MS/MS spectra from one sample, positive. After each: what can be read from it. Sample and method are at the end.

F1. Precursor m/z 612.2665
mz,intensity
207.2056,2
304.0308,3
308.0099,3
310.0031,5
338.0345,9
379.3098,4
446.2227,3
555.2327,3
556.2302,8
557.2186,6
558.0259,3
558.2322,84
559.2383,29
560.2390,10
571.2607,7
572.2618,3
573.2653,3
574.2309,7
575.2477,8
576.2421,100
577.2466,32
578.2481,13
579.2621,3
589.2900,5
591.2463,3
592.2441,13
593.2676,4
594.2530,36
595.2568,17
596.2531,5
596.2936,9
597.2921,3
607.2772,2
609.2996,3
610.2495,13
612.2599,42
Ranked ion formulas (unconfirmed): C29H42NO13+ (52% of fragment height). Under C29H42NO13+: fragment formulas: 594.2530 C29H40NO12+, 576.2421 C29H38NO11+, 558.2322 C29H36NO10+, 338.0345 C10H12NO12+, 310.0031 C8H8NO12+. Retention 4.8 min.

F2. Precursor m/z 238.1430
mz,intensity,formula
95.0364,2,
95.0698,1,
108.0793,2,
109.0664,2,
109.1022,3,
117.0680,2,
119.0878,2,
121.0911,2,
136.1115,19,C9H14N+
137.0960,3,
137.1156,1,
148.0741,6,
148.1166,1,
149.0810,4,
150.1275,3,
162.0912,3,
178.1227,100,C11H16NO+ (loss of C2H4O2)
179.1244,14,
238.1413,4,C13H20NO3+ precursor
Likely formula C13H19NO3 ([M+H]+, ion C13H20NO3+). Confidence 0.85. Retention 4.6 min.

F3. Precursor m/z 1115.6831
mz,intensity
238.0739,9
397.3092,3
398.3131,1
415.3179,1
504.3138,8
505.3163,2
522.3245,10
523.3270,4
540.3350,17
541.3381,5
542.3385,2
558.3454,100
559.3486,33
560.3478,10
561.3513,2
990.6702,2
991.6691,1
Best ion formula, uncertain: C58H103N2O14S2+. Much of the strong signal is not assigned to this ion. Retention 4.7 min.

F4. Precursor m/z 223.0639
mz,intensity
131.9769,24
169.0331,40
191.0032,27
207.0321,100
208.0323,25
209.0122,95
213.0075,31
Reads as metal adduct ion. Confidence 0.67. Retention 4.7 min.

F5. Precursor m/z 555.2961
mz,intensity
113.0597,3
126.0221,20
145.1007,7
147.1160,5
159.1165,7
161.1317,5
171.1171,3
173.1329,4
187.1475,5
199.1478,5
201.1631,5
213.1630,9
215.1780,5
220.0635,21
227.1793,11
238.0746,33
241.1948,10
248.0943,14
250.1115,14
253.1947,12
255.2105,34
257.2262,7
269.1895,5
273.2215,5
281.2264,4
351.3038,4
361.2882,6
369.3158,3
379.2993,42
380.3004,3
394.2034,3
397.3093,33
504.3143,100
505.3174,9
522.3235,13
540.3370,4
Composition C27H48NaO8S+; not identified further. A better scan would help confirm this. Retention 4.7 min.

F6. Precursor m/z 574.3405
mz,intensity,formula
126.0215,74,C2H8NO3S+
145.1012,20,C11H13+
146.1048,12,
159.1156,13,
183.1155,10,
209.1337,16,
211.1482,14,C16H19+
213.1624,17,
215.1827,12,C13H27S+
220.0621,32,
223.1455,11,
225.1621,15,
238.0731,81,
239.1800,12,C18H23+
248.0959,24,C10H18NO4S+
250.1091,26,
251.1796,43,C19H23+
253.1959,74,C19H25+
254.1993,13,
255.2083,23,
267.2083,11,
269.1904,12,C19H25O+
271.2059,31,C19H27O+
279.2119,15,
283.2402,11,
349.2896,15,C26H37+
359.2727,16,C27H35+
377.2841,73,C27H37O+
378.2939,13,C24H42OS+•
395.2922,54,
396.2920,12,C23H42NO2S+
420.2215,16,
502.2985,100,C29H44NO4S+ (loss of H8O4)
503.3033,37,
520.3079,36,C29H46NO5S+ (loss of 3 H2O)
521.3139,13,
[M+H]+ of C29H51NO8S; probably CC(CCC(O)C(C)C(=O)NCCS(=O)(=O)O)C1CCC2C3C(O)CC4CC(O)CCC4(C)C3CC(O)C12C or a near isomer. Likely class: Steroids and steroid derivatives. Confidence 0.85. Retention 3.8 min.

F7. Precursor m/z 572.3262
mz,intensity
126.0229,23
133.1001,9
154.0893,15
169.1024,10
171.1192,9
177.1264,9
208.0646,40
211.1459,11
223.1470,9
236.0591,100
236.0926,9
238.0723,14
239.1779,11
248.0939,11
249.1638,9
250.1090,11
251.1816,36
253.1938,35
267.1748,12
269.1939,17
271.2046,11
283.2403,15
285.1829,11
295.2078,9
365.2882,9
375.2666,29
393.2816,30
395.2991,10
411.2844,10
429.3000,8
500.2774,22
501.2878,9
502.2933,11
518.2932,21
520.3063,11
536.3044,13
Likely formula C29H49NO8S ([M+H]+, ion C29H50NO8S+). Retention 4.0 min.

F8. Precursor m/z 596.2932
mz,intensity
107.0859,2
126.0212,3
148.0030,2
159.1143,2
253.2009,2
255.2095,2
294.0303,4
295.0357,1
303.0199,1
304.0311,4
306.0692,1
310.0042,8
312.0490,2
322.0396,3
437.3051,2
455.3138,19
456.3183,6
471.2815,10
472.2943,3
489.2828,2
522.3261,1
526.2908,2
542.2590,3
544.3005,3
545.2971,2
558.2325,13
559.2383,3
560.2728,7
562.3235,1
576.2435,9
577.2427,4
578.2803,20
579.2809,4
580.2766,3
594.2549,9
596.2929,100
Losses from the precursor: 2 H2O to 560.2728. By mass alone: 107.0859 C8H11+. Retention 4.7 min.

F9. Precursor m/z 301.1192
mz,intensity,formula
122.0634,4,
137.0154,4,
161.0710,4,C9H9N2O+
162.0552,22,C9H8NO2+
164.9693,5,
170.0749,4,
170.0975,7,
183.0762,5,C8H11N2O3+
185.0710,6,C11H9N2O+
186.0894,6,
193.0877,5,
197.0736,13,
198.0769,17,C9H12NO4+
200.0058,7,
200.0680,5,
200.1018,9,
201.1136,4,
210.0910,12,C14H12NO+ (loss of C2H5NO3)
212.0922,21,C10H14NO4+ (loss of C6H3N)
213.1042,21,
214.1078,10,
216.0264,6,
225.0649,7,C13H9N2O2+ (loss of C3H8O2)
226.0730,50,C13H10N2O2+•
227.0822,10,C13H11N2O2+ (loss of C3H6O2)
227.1140,17,
228.1089,11,
229.1011,10,
238.0935,6,
240.0855,12,
241.0963,100,C14H13N2O2+ (loss of C2H4O2)
242.1013,20,
255.1144,14,
256.0983,61,
257.1064,10,
283.1068,22,C16H15N2O3+ (loss of H2O)
Likely formula C16H16N2O4 ([M+H]+, ion C16H17N2O4+). Confidence 0.71. Retention 3.3 min.

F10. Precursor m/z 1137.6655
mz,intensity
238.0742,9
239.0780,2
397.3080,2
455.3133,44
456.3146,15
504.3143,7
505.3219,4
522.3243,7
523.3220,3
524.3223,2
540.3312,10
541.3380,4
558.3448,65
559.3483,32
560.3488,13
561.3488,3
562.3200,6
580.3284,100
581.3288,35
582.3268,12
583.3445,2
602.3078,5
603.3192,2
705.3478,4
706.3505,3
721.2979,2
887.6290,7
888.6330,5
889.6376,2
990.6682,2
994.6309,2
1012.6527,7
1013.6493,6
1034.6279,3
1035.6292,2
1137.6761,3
Best ion formula, uncertain: C58H102N2NaO14S2+. A better scan would help confirm this. Much of the strong signal is not assigned to this ion. Retention 4.8 min.

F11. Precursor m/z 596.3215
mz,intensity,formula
148.0037,30,
149.9999,2,
166.0164,1,
199.1452,1,
220.0588,2,
242.0460,17,C8H13NNaO4S+
243.0498,2,
260.0569,13,C8H15NNaO5S+
261.0591,2,
270.0827,3,
272.0948,2,
288.0876,2,
417.2725,3,
418.2749,1,
435.2856,7,
436.2925,5,
453.2960,36,
454.3005,15,
455.2995,3,
471.3065,100,C27H44NaO5+
472.3110,32,
473.3157,5,
489.3056,3,
490.3209,2,
502.2887,2,
524.2783,6,
525.2823,2,
526.2729,2,
542.2928,11,
543.2963,6,C26H48NaO8S+ (loss of C3H3N)
560.3010,9,
561.3026,3,
578.3124,8,C29H49NNaO7S+ (loss of H2O)
579.3120,2,
593.2785,2,
594.2731,2,
[M+Na]+ of C29H51NO8S; a weak lead is CC(CCC(O)C(C)C(=O)NCCS(=O)(=O)O)C1CCC2C3C(O)CC4CC(O)CCC4(C)C3CC(O)C12C or something close to it. Likely class: Steroids and steroid derivatives. Confidence 0.69. Retention 4.4 min.

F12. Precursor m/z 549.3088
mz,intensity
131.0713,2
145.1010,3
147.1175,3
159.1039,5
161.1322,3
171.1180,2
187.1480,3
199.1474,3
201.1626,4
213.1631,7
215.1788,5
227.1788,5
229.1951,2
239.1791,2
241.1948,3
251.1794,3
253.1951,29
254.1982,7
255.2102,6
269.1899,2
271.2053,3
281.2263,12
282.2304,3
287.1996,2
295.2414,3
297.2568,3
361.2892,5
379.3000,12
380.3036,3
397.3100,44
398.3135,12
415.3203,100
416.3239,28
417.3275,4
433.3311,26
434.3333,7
Best ion formula, uncertain: C27H49O9S+. This ion alone may not settle the call. Retention 4.3 min.

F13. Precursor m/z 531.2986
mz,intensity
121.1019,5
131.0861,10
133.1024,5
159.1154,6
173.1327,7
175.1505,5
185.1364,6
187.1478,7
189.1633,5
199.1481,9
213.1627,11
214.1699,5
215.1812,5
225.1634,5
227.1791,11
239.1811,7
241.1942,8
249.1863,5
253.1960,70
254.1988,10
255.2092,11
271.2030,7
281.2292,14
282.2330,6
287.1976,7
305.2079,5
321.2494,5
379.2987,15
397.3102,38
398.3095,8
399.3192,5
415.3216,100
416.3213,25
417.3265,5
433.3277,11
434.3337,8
Composition C27H47O8S+; not identified further. A better scan would help confirm this. Retention 4.3 min.

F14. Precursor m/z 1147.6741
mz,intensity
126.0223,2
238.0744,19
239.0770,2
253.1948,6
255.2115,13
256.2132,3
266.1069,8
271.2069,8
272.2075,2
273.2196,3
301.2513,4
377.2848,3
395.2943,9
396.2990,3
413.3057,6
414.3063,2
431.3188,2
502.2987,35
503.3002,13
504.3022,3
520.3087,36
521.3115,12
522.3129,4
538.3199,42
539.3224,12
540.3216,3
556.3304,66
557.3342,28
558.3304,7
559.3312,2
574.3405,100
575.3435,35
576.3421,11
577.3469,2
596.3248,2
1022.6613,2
Composition C58H103N2O16S2+; not identified further. Much of the strong signal is not assigned to this ion. Retention 4.3 min.

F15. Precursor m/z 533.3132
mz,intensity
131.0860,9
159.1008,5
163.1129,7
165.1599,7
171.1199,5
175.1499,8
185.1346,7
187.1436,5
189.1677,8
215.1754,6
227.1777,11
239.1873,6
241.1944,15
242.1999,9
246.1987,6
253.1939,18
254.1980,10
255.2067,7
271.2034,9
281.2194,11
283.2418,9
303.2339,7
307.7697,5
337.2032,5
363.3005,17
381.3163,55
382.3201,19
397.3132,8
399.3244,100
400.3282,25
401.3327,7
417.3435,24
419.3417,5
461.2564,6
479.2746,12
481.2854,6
Composition C27H49O8S+; not identified further. A better scan would help confirm this. Much of the strong signal is not assigned to this ion. Retention 4.7 min.

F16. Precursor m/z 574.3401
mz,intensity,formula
113.0620,13,
126.0238,45,
133.0996,18,
157.0969,12,
159.1176,21,C12H15+
163.1151,12,C8H19OS+
185.1326,18,C14H17+
197.1337,18,
208.0594,12,C10H10NO4+
211.1454,14,
220.0617,58,
236.0603,16,
238.0734,64,C8H16NO5S+
239.1750,26,
241.1953,12,C18H25+
248.0955,34,C10H18NO4S+
250.1109,40,C10H20NO4S+
251.1800,21,C19H23+
253.1946,53,C19H25+
254.1985,20,
269.1893,25,C19H25O+
271.2030,60,
295.2039,13,
349.2877,15,C26H37+
367.3012,13,
377.2848,54,C27H37O+
378.2863,18,
395.2950,100,C27H39O2+
396.2958,27,
413.3059,26,C27H41O3+
414.3124,12,C27H42O3+•
502.2959,89,C26H46O7S+•
503.3051,24,C26H47O7S+ (loss of C3H5NO)
520.3091,51,C29H46NO5S+ (loss of 3 H2O)
521.3076,13,
538.3230,24,
[M+H]+ of C29H51NO8S; probably CC(CCC(O)C(C)C(=O)NCCS(=O)(=O)O)C1CCC2C3C(O)CC4CC(O)CCC4(C)C3CC(O)C12C or a near isomer. Likely class: Steroids and steroid derivatives. Confidence 0.84. Retention 4.2 min.

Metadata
Study organism: Chordata
MS platform: maXis
Animal group: birds
Method: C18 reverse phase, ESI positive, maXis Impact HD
Health: no disease reported
Extract: methanol (100%)
Material: feces (bile acid extract)
Dataset: TEST Bile Acids
Tags: Bile Acids
